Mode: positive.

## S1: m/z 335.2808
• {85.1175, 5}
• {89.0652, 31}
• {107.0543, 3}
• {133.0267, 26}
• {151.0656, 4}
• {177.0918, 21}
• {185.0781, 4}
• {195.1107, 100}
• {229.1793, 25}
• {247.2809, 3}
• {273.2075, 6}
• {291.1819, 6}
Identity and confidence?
The ion is C18H39O5+. This scan alone may not settle the call. Some main peaks are unassigned, so the spectrum may be mixed. tR 6.5 min.

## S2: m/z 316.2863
• {98.0969, 23} <C6H12N+>
• {116.1075, 77} <C6H14NO+>
• {134.1182, 100} <C6H16NO2+>
• {241.2174, 17} <C15H29O2+>
• {298.2756, 62} <C18H36NO2+>
• {316.2869, 22} <C18H38NO3+ precursor>
What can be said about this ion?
[M+H]+ of C18H37NO3; probably N,N-bis(2-hydroxypropyl)dodecanamide, CCCCCCCCCCCC(=O)N(CC(C)O)CC(C)O or a near isomer. Likely class: Fatty Acyls. Confidence 0.76. tR 6.5 min.
Ranked candidates for C18H37NO3 [M+H]+: 0.76 N,N-bis(2-hydroxypropyl)dodecanamide, CCCCCCCCCCCC(=O)N(CC(C)O)CC(C)O | 0.24 other

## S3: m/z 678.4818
• {121.0654, 17} <C8H9O+>
• {131.0710, 7} <C6H11O3+>
• {133.0866, 100} <C6H13O3+>
• {147.0813, 12} <C10H11O+>
• {149.0969, 5} <C10H13O+>
• {163.1123, 3}
• {165.0919, 20} <C10H13O2+>
• {167.1077, 3}
• {175.0977, 5} <C8H15O4+>
• {177.1131, 25} <C8H17O4+>
• {191.1077, 5} <C12H15O2+>
• {193.1231, 4}
• {209.1183, 9} <C12H17O3+>
• {211.1334, 4}
• {221.1392, 3}
• {247.2069, 50} <C17H27O+>
• {273.2228, 7} <C19H29O+>
• {289.2541, 4}
• {291.2334, 74} <C19H31O2+>
• {317.2495, 3}
• {335.2592, 5} <C21H35O3+>
Identity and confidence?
Tentatively CCCCCCCCCc1ccc(OCCOCCOCCOCCOCCOCCOCCOCCOCCOCCO)cc1 or a related isomer (C35H64O11, [M+NH4]+). Likely class: Phenol ethers. Confidence 0.53. tR 6.5 min.
Ranked candidates for C35H64O11 [M+NH4]+: 0.34 CCCCCCCCCc1ccc(OCCOCCOCCOCCOCCOCCOCCOCCOCCOCCO)cc1 | 0.06 CC(C)CC(C)CC(C)c1ccc(OCCOCCOCCOCCOCCOCCOCCOCCOCCOCCO)cc1 | 0.06 CCC(C)CCC(CC)c1ccc(OCCOCCOCCOCCOCCOCCOCCOCCOCCOCCO)cc1 | 0.04 CCCCCCC(C)(C)c1ccc(OCCOCCOCCOCCOCCOCCOCCOCCOCCOCCO)cc1 | 0.03 CC(C)CCCCCCc1ccc(OCCOCCOCCOCCOCCOCCOCCOCCOCCOCCO)cc1 | 0.47 other

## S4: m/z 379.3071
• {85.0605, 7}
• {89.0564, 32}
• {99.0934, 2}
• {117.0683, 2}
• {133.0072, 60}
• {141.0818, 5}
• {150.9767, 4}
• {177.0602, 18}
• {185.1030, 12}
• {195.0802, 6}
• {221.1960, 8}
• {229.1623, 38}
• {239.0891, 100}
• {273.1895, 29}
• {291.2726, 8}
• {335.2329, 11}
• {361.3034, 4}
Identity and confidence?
The ion is C20H43O6+. This scan alone may not settle the call. Some main peaks are unassigned, so the spectrum may be mixed. tR 6.3 min.

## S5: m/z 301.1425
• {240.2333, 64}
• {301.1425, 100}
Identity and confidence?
Best ion formula, uncertain: C16H22NaO4+. tR 6.1 min.

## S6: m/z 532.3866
• {121.0653, 29} <C8H9O+>
• {131.0709, 3}
• {133.0866, 100}
• {147.0811, 11} <C10H11O+>
• {165.0918, 40} <C10H13O2+>
• {167.1076, 3}
• {177.1131, 25}
• {191.1075, 5} <C12H15O2+>
• {209.1183, 23} <C12H17O3+>
• {211.1336, 3}
• {221.1397, 3}
• {233.1913, 38} <C16H25O+ (*CCOc1ccc(C(C)(C)CC(C)(C)C)cc1)>
• {235.1337, 3}
• {253.1449, 2}
• {259.2059, 5}
• {271.1556, 3}
• {277.2175, 73} <C18H29O2+ (*CCOCCOc1ccc(C(C)(C)CC(C)(C)C)cc1)>
• {315.1827, 6} <C16H27O6+>
• {321.2434, 9}
• {359.2093, 5} <C18H31O7+>
• {403.2340, 21} <C20H35O8+ (*c1ccc(OCCOCCOCCOCCOCCOCCOCCO)cc1)>
• {515.3605, 8} <C28H51O8+>
Which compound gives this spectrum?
[M+NH4]+ of C28H50O8, probably CC(C)(C)CC(C)(C)c1ccc(OCCOCCOCCOCCOCCOCCOCCO)cc1. Likely class: Benzene and substituted derivatives. Confidence 0.74. tR 6.1 min.
Ranked candidates for C28H50O8 [M+NH4]+: 0.74 CC(C)(C)CC(C)(C)c1ccc(OCCOCCOCCOCCOCCOCCOCCO)cc1 | 0.26 other

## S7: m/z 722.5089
• {117.0915, 3}
• {121.0654, 14} <C8H9O+>
• {131.0710, 8} <C6H11O3+>
• {133.0867, 100} <C6H13O3+>
• {135.0812, 2}
• {147.0813, 12} <C10H11O+>
• {149.0969, 5} <C10H13O+>
• {163.1127, 3}
• {165.0920, 18} <C10H13O2+>
• {167.1076, 3}
• {175.0977, 5} <C8H15O4+>
• {177.1132, 24} <C8H17O4+>
• {191.1076, 5} <C12H15O2+>
• {193.1235, 4} <C12H17O2+>
• {209.1181, 7} <C12H17O3+>
• {211.1342, 3}
• {221.1389, 3}
• {235.1344, 2}
• {245.1913, 2}
• {247.2070, 54} <C17H27O+>
• {273.2227, 8} <C19H29O+>
• {289.2545, 3}
• {291.2335, 72} <C19H31O2+>
• {317.2507, 2}
• {335.2599, 4} <C21H35O3+>
Which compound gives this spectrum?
Tentatively CCCCCCCCCc1ccc(OCCOCCOCCOCCOCCOCCOCCOCCOCCOCCOCCO)cc1 or a related isomer (C37H68O12, [M+NH4]+). Likely class: Phenol ethers. Confidence 0.53. tR 6.5 min.
Ranked candidates for C37H68O12 [M+NH4]+: 0.39 CCCCCCCCCc1ccc(OCCOCCOCCOCCOCCOCCOCCOCCOCCOCCOCCO)cc1 | 0.05 CCCCCCC(C)(C)c1ccc(OCCOCCOCCOCCOCCOCCOCCOCCOCCOCCOCCO)cc1 | 0.05 CCC(C)CCC(CC)c1ccc(OCCOCCOCCOCCOCCOCCOCCOCCOCCOCCOCCO)cc1 | 0.04 CCCCCC(C)(CC)c1ccc(OCCOCCOCCOCCOCCOCCOCCOCCOCCOCCOCCO)cc1 | 0.47 other

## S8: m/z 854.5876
• {100.0251, 3}
• {117.0915, 4} <C6H13O2+>
• {121.0652, 14} <C8H9O+>
• {131.0708, 8} <C6H11O3+>
• {133.0865, 100} <C6H13O3+>
• {135.0812, 4} <C9H11O+>
• {147.0811, 14} <C10H11O+>
• {149.0971, 6} <C10H13O+>
• {163.1126, 4}
• {165.0922, 15} <C10H13O2+>
• {167.1093, 3}
• {175.0976, 6} <C8H15O4+>
• {177.1130, 20} <C8H17O4+>
• {191.1075, 5} <C12H15O2+>
• {193.1232, 5} <C12H17O2+>
• {209.1183, 6} <C12H17O3+>
• {211.1341, 4}
• {245.1902, 3}
• {247.2067, 65} <C17H27O+>
• {273.2226, 7} <C19H29O+>
• {289.2161, 3}
• {289.2542, 4}
• {291.2026, 2}
• {291.2331, 62} <C19H31O2+>
• {827.5889, 2}
What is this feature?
Tentatively CCCCCCCCCc1ccc(OCCOCCOCCOCCOCCOCCOCCOCCOCCOCCOCCOCCOCCOCCO)cc1 or a related isomer (C43H80O15, [M+NH4]+). Likely class: Phenol ethers. Confidence 0.52. tR 6.3 min.
Ranked candidates for C43H80O15 [M+NH4]+: 0.23 CCCCCCCCCc1ccc(OCCOCCOCCOCCOCCOCCOCCOCCOCCOCCOCCOCCOCCOCCO)cc1 | 0.04 CCC(C)CCC(CC)c1ccc(OCCOCCOCCOCCOCCOCCOCCOCCOCCOCCOCCOCCOCCOCCO)cc1 | 0.03 CCCCCCC(C)(C)c1ccc(OCCOCCOCCOCCOCCOCCOCCOCCOCCOCCOCCOCCOCCOCCO)cc1 | 0.70 other

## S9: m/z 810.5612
• {91.0769, 4}
• {101.1363, 3}
• {107.8734, 3}
• {121.0653, 26} <C8H9O+>
• {131.0716, 12} <C6H11O3+>
• {133.0866, 100} <C6H13O3+>
• {147.0812, 22} <C10H11O+>
• {149.0973, 11} <C10H13O+>
• {161.0357, 4}
• {163.1121, 3}
• {165.0923, 19} <C10H13O2+>
• {177.1136, 30} <C8H17O4+>
• {184.0759, 4} <C12H10NO+>
• {191.1080, 4} <C12H15O2+>
• {207.0808, 5} <C15H11O+>
• {209.1193, 9}
• {247.2070, 69} <C17H27O+>
• {273.2193, 6}
• {289.2519, 4}
• {291.2338, 78} <C19H31O2+>
• {292.0374, 4}
• {299.0276, 6}
• {304.1068, 4}
• {324.0545, 4}
• {339.9834, 4}
• {434.3456, 4} <C30H44NO+>
• {469.3981, 3}
• {474.4645, 4}
• {494.9060, 4}
• {516.8840, 4}
• {605.0467, 4}
• {732.9412, 5}
• {778.4415, 5}
• {786.1237, 5}
Annotation?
Tentatively CCCCCCCCCc1ccc(OCCOCCOCCOCCOCCOCCOCCOCCOCCOCCOCCOCCOCCO)cc1 or a related isomer (C41H76O14, [M+NH4]+). Likely class: Phenol ethers. Confidence 0.52. tR 6.5 min.
Ranked candidates for C41H76O14 [M+NH4]+: 0.38 CCCCCCCCCc1ccc(OCCOCCOCCOCCOCCOCCOCCOCCOCCOCCOCCOCCOCCO)cc1 | 0.06 CCC(C)CCC(CC)c1ccc(OCCOCCOCCOCCOCCOCCOCCOCCOCCOCCOCCOCCOCCO)cc1 | 0.05 CCCCCCC(C)(C)c1ccc(OCCOCCOCCOCCOCCOCCOCCOCCOCCOCCOCCOCCOCCO)cc1 | 0.04 CCCCCC(C)(CC)c1ccc(OCCOCCOCCOCCOCCOCCOCCOCCOCCOCCOCCOCCOCCO)cc1 | 0.47 other

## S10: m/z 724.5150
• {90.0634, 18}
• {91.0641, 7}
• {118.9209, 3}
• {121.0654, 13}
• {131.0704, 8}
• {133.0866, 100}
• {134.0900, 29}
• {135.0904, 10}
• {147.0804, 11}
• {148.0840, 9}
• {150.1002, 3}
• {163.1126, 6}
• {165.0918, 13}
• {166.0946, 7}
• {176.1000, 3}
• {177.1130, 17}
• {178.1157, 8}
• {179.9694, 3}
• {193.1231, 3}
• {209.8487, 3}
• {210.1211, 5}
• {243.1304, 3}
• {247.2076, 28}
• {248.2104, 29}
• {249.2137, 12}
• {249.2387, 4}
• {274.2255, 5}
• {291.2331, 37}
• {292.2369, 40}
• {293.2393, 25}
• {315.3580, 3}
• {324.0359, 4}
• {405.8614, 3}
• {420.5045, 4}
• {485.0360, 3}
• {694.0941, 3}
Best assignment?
Tentatively CCCCCCCCCc1ccc(OCCOCCOCCOCCOCCOCCOCCOCCOCCOCCOCCO)cc1 or a related isomer (C37H68O12, [M+NH4]+). The selected precursor is its M+2 isotope peak. Confidence 0.50. tR 6.5 min.

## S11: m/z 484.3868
• {99.1179, 4}
• {117.0916, 9} <C6H13O2+>
• {131.0716, 2}
• {133.0867, 100} <C6H13O3+>
• {141.1646, 9} <C10H21+>
• {177.1131, 37} <C8H17O4+>
• {185.1910, 6} <C12H25O+>
• {195.1253, 3}
• {221.1392, 7} <C10H21O5+>
• {229.2173, 17} <C14H29O2+>
• {239.1513, 3}
• {273.2440, 7}
• {283.1782, 4}
• {327.2028, 18} <C14H31O8+>
• {335.2814, 2}
• {423.3354, 2}
• {467.3607, 15} <C24H51O8+>
What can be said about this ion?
Tentatively CCCCCCCCCCOCCOCCOCCOCCOCCOCCOCCO or a related isomer (C24H50O8, [M+NH4]+). Likely class: Organooxygen compounds. Confidence 0.56. tR 6.1 min.
Ranked candidates for C24H50O8 [M+NH4]+: 0.56 CCCCCCCCCCOCCOCCOCCOCCOCCOCCOCCO | 0.04 CC(C)CCCCCCCOCCOCCOCCOCCOCCOCCOCCO | 0.40 other

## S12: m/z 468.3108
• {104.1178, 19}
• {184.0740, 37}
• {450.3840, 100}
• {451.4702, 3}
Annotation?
The ion is C22H47NO7P+. Some main peaks are unassigned, so the spectrum may be mixed. tR 6.4 min.

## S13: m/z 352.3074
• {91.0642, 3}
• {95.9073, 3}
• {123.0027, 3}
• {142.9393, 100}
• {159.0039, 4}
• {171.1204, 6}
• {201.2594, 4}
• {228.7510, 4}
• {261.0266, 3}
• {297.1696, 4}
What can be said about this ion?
Best ion formula, uncertain: C18H42NO5+. Another ion of the same compound would help confirm this. Some main peaks are unassigned, so the spectrum may be mixed. tR 6.5 min.

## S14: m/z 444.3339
• {121.0653, 29} <C8H9O+>
• {133.0867, 55}
• {147.0812, 4} <C10H11O+>
• {165.0919, 47} <C10H13O2+>
• {177.1130, 14}
• {191.1076, 3}
• {209.1186, 24} <C12H17O3+>
• {227.1279, 6}
• {233.1915, 15} <C16H25O+ (*CCOc1ccc(C(C)(C)CC(C)(C)C)cc1)>
• {271.1544, 4}
• {277.2173, 29}
• {315.1818, 100} <C16H27O6+ (*c1ccc(OCCOCCOCCOCCOCCO)cc1)>
• {321.2425, 3}
• {427.3074, 12} <C24H43O6+>
What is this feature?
[M+NH4]+ of C24H42O6, probably CC(C)(C)CC(C)(C)c1ccc(OCCOCCOCCOCCOCCO)cc1. Likely class: Benzene and substituted derivatives. Confidence 0.71. tR 6.3 min.
Ranked candidates for C24H42O6 [M+NH4]+: 0.71 CC(C)(C)CC(C)(C)c1ccc(OCCOCCOCCOCCOCCO)cc1 | 0.04 CCCCCC(C)(C)c1ccc(OCCOCCOCCOCCOCCO)cc1 | 0.25 other

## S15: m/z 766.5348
• {117.0916, 3}
• {121.0654, 14} <C8H9O+>
• {131.0710, 9} <C6H11O3+>
• {133.0867, 100} <C6H13O3+>
• {135.0811, 3}
• {147.0813, 14} <C10H11O+>
• {149.0970, 7} <C10H13O+>
• {163.1126, 4}
• {165.0920, 16} <C10H13O2+>
• {167.1075, 3}
• {175.0975, 5} <C8H15O4+>
• {177.1132, 23} <C8H17O4+>
• {191.1076, 5} <C12H15O2+>
• {193.1233, 4}
• {209.1181, 7} <C12H17O3+>
• {211.1339, 2}
• {221.1398, 3}
• {247.2070, 57} <C17H27O+>
• {261.2231, 2}
• {273.2230, 9} <C19H29O+>
• {289.2549, 4} <C20H33O+>
• {291.2336, 72} <C19H31O2+>
• {317.2520, 2}
• {335.2602, 3}
Identity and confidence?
Tentatively CCCCCCCCCc1ccc(OCCOCCOCCOCCOCCOCCOCCOCCOCCOCCOCCOCCO)cc1 or a related isomer (C39H72O13, [M+NH4]+). Likely class: Phenol ethers. Confidence 0.53. tR 6.5 min.
Ranked candidates for C39H72O13 [M+NH4]+: 0.36 CCCCCCCCCc1ccc(OCCOCCOCCOCCOCCOCCOCCOCCOCCOCCOCCOCCO)cc1 | 0.04 CCC(C)CCC(CC)c1ccc(OCCOCCOCCOCCOCCOCCOCCOCCOCCOCCOCCOCCO)cc1 | 0.03 CCCCCCC(C)(C)c1ccc(OCCOCCOCCOCCOCCOCCOCCOCCOCCOCCOCCOCCO)cc1 | 0.57 other

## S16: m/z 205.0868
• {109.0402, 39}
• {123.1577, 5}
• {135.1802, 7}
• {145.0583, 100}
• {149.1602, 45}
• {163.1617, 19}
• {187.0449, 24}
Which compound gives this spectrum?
Best ion formula, uncertain: C12H13O3+. This scan alone may not settle the call. Some main peaks are unassigned, so the spectrum may be mixed. tR 6.0 min.

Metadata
Sample origin: Homo sapiens
Acquired on: LTQ Orbitrap Velos
This injection: treatment: viral protein NSP7 plasmid; strain: HEK293T; time: 48 h; material: cells
Data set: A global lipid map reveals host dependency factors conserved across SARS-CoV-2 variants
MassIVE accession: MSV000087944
